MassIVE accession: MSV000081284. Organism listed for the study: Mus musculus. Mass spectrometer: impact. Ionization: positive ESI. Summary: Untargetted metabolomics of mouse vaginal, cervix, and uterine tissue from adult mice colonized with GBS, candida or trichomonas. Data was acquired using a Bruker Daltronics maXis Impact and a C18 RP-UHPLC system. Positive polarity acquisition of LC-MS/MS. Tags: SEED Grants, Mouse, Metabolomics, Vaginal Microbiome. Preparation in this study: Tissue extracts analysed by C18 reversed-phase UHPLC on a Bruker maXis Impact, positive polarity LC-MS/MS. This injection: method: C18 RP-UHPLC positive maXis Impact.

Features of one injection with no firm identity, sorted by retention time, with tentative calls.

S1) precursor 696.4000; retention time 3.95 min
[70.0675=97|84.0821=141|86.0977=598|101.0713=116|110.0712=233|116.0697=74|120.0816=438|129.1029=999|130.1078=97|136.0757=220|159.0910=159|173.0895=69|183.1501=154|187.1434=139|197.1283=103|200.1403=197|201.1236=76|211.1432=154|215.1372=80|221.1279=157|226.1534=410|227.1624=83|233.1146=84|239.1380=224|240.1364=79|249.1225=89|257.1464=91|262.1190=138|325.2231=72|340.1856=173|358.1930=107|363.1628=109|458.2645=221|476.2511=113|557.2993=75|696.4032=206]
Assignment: Fragments with one fitting formula: 129.1029 C6H13N2O+, 120.0816 C8H10N+, 110.0712 C5H8N3+, 101.0713 C4H9N2O+. Formula: undetermined. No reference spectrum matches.

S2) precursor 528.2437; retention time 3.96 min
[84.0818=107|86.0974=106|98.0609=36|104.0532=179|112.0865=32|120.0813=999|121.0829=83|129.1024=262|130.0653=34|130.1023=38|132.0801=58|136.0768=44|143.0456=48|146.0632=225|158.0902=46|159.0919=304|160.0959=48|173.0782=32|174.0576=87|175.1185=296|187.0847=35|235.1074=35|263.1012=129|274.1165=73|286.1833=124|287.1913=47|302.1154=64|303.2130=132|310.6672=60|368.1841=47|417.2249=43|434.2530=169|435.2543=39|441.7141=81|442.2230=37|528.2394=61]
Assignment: Fragments with one fitting formula: 159.0919 C10H11N2+, 120.0813 C8H10N+, 86.0974 C5H12N+, 84.0818 C5H10N+. Formula: undetermined. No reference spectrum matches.

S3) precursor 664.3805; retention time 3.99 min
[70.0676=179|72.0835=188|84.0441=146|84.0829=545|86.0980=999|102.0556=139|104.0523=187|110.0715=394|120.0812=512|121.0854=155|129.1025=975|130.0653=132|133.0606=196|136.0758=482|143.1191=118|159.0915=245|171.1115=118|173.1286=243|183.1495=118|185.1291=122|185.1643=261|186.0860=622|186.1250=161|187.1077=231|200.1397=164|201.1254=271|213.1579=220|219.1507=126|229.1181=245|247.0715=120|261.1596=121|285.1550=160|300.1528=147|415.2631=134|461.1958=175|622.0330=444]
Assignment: Fragments with one fitting formula: 159.0915 C10H11N2+, 143.1191 C7H15N2O+, 130.0653 C9H8N+, 120.0812 C8H10N+, 110.0715 C5H8N3+, 102.0556 C4H8NO2+, 84.0441 C4H6NO+. Formula: undetermined. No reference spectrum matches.

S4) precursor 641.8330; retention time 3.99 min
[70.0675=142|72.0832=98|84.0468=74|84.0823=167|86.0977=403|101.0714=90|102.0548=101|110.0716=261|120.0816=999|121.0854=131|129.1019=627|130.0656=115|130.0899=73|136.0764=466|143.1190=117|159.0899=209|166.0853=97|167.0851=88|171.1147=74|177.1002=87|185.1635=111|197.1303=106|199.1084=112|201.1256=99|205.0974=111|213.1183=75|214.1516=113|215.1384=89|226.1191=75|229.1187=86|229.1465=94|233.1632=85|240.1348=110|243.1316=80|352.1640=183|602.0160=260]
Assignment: Fragments with one fitting formula: 143.1190 C7H15N2O+, 136.0764 C8H10NO+, 130.0656 C9H8N+, 120.0816 C8H10N+, 110.0716 C5H8N3+, 102.0548 C4H8NO2+, 101.0714 C4H9N2O+. Formula: undetermined. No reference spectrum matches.

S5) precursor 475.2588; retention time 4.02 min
[70.0675=54|72.0830=137|86.0976=999 (C5H12N+)|87.1021=65|91.0555=36|98.0622=80|102.0942=50|104.0534=226 (C4H10NS+)|110.0750=36|120.0824=165|123.1173=46 (C9H15+)|129.1032=97 (C6H13N2O+)|132.1023=38|143.1190=32|146.0637=489 (C6H12NOS+)|174.0575=220|183.1446=45|185.1266=41|185.1642=445|186.1701=97|189.1237=312 (C8H17N2O3+)|199.1801=141|200.1827=127|202.1075=47 (C9H16NO4+)|213.1616=171 (C11H21N2O2+)|217.1375=32|259.1455=46 (C15H19N2O2+)|283.2169=36|287.1429=468 (C13H23N2O3S+)|288.1454=55|367.2493=41]
Assignment: Tentative composition C21H39N4O6S+.
Chance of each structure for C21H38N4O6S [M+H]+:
12% CSCCC(NC(C)=O)C(=O)NC(C)C(=O)NC(CC(C)C)C(=O)NC(C(=O)O)C(C)C (in silico)
4% CCC(C)C(NC(=O)C(N)CC(C)C)C(=O)NC(CC(=O)O)C(=O)NC(C=O)CCSC
84% other

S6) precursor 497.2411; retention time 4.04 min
[70.0637=10|84.0425=10 (C2H7NNaO+)|84.0809=15 (C5H10N+)|86.0978=60|87.1025=13|103.0551=22 (C8H7+)|104.0548=10|110.0714=24 (C5H8N3+)|120.0814=122 (C8H10N+)|121.0825=15|129.1010=40|130.0669=16|136.0769=28 (C8H10NO+)|143.0945=17|159.0872=10|171.1105=12 (C6H16N2NaO2+)|185.1307=10|188.0705=33 (C11H10NO2+)|202.1085=26 (C9H16NO4+)|205.0979=11 (C11H13N2O2+)|215.1432=17 (C15H19O+)|217.1259=14 (C11H21O2S+)|221.0863=11|235.1074=10 (C12H15N2O3+)|245.1317=11|281.1284=24 (C9H21N4O4S+)|282.1299=10|309.1272=10 (C15H21N2O3S+)|324.1912=54 (C14H27N3NaO4+)|325.1895=10|334.1760=17 (C15H25N3NaO4+)|352.1694=12|373.2121=11|380.1958=27|479.2302=33 (C21H36N4NaO5S+ (H2O lost))|497.2411=999 (precursor)]
Assignment: Tentative composition C21H38N4NaO6S+. Another ion of the same compound would help confirm this.

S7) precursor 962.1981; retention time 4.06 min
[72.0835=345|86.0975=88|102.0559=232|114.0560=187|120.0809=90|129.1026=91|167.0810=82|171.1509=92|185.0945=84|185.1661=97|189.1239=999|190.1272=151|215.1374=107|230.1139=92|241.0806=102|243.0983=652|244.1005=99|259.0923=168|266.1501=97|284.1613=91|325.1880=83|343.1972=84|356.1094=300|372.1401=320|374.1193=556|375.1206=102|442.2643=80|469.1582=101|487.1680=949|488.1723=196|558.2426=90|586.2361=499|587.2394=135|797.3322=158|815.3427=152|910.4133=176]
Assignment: Fragments with one fitting formula: 129.1026 C6H13N2O+, 120.0809 C8H10N+, 114.0560 C5H8NO2+, 102.0559 C4H8NO2+, 86.0975 C5H12N+. Formula: undetermined. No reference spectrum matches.

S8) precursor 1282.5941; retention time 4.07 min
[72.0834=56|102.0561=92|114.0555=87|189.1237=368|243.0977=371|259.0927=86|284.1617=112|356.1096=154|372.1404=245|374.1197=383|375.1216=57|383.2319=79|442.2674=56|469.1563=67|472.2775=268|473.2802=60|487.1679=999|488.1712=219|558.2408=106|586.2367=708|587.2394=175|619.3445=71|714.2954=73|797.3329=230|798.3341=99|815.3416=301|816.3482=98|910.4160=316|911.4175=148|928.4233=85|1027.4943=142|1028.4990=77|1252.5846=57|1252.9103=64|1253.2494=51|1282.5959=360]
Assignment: Fragments with one fitting formula: 114.0555 C5H8NO2+, 102.0561 C4H8NO2+. Formula: undetermined. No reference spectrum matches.

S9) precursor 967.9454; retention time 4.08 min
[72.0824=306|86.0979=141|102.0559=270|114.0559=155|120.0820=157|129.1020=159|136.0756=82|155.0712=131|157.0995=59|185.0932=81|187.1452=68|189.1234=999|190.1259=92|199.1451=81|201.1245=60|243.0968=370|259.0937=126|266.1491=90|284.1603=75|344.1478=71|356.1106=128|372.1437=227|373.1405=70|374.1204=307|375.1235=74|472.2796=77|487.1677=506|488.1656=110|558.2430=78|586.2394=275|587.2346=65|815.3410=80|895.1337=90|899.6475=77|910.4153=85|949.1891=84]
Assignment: Fragments with one fitting formula: 155.0712 C8H11O3+, 120.0820 C8H10N+, 114.0559 C5H8NO2+, 102.0559 C4H8NO2+. Formula: undetermined. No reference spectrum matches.

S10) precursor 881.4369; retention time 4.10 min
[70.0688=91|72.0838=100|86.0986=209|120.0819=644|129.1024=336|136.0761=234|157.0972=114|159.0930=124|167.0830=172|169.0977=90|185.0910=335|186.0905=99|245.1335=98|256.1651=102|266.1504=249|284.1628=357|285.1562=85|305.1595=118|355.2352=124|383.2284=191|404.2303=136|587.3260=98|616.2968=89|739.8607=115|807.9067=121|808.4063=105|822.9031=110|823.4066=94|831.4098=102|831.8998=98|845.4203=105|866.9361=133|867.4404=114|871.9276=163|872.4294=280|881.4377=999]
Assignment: Mass differences fit 2 H2O to 845.4203. Fragments with one fitting formula: 136.0761 C8H10NO+, 120.0819 C8H10N+. Formula: undetermined. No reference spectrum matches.

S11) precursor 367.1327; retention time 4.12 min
[70.0680=96|87.0298=48|90.0553=36|91.0546=302 (C7H7+)|114.0387=358|116.0702=36|136.0732=45|143.0634=116 (C6H11N2S+)|145.0507=71 (C6H9O4+)|158.0531=43|159.0934=52|160.0434=999 (C6H10NO2S+)|161.0463=92|162.0358=61|171.0618=40|172.0424=140 (C7H10NO2S+)|176.0694=47|185.0722=36|186.0576=39|189.0655=65|200.0358=129 (C11H6NO3+)|202.0334=83 (C11H8NOS+)|202.1076=51 (C9H16NO4+)|203.0828=261 (C11H11N2O2+)|217.0644=639 (C8H13N2O3S+)|218.0617=64|219.0620=79|220.0431=519 (C11H10NO2S+)|221.0447=82|234.0619=48|236.0459=45|249.0986=37|317.0990=73|335.1096=88]
Assignment: Likely formula C17H22N2O5S ([M+H]+, ion C17H23N2O5S+).
Chance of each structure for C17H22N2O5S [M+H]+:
47% COC(=O)C(NC(=O)Cc1ccccc1)C1NC(C(=O)O)C(C)(C)S1
53% other

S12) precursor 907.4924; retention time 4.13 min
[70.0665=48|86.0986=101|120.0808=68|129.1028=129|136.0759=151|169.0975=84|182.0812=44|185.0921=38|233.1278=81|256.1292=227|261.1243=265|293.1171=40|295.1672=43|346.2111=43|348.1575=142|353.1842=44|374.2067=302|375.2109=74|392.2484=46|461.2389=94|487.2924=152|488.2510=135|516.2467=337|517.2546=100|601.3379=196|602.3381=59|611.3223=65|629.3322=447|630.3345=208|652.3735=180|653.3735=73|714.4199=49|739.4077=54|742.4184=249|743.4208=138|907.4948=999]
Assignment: Fragments with one fitting formula: 129.1028 C6H13N2O+, 120.0808 C8H10N+. Formula: undetermined. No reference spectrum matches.

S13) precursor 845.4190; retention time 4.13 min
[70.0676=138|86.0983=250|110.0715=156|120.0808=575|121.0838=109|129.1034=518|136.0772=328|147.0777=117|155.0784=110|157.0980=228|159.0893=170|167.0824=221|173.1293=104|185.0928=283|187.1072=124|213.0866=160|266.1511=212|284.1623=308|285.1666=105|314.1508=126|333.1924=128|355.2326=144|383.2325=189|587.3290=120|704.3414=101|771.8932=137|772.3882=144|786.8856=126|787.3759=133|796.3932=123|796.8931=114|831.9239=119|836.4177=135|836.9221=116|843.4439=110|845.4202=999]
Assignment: Fragments with one fitting formula: 173.1293 C8H17N2O2+, 167.0824 C8H11N2O2+, 157.0980 C7H13N2O2+, 129.1034 C6H13N2O+, 120.0808 C8H10N+, 110.0715 C5H8N3+. Formula: undetermined. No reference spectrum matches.

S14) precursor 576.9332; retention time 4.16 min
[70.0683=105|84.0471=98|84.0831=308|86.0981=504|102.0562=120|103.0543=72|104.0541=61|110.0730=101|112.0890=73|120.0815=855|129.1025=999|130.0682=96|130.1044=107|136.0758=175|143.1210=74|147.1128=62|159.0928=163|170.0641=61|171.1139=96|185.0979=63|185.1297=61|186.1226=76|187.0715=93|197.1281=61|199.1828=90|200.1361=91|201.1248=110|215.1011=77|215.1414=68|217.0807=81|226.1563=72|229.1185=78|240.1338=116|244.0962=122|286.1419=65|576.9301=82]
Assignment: Fragments with one fitting formula: 159.0928 C10H11N2+, 147.1128 C6H15N2O2+, 120.0815 C8H10N+, 103.0543 C8H7+. Formula: undetermined. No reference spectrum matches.

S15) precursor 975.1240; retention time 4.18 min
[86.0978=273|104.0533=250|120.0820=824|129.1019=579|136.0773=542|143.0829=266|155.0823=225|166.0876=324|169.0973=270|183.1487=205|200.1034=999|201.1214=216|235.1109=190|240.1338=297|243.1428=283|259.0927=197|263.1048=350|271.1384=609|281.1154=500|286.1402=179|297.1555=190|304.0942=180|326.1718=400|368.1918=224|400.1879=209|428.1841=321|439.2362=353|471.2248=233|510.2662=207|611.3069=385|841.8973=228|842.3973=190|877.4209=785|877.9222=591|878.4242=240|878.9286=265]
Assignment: Fragments with one fitting formula: 166.0876 C9H12NO2+, 155.0823 C7H11N2O2+. Formula: undetermined. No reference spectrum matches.
